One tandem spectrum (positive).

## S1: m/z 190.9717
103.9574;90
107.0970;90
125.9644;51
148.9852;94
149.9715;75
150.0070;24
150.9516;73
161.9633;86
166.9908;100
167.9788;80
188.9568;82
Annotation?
Likely inorganic or metal-containing ion. Estimated probability 0.65. Elutes at 1.6 min.

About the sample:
Study organism: Homo sapiens
Instrument: maXis
Title: 3D molecular analysis of skin surface -man -Woman. MS/MS Data
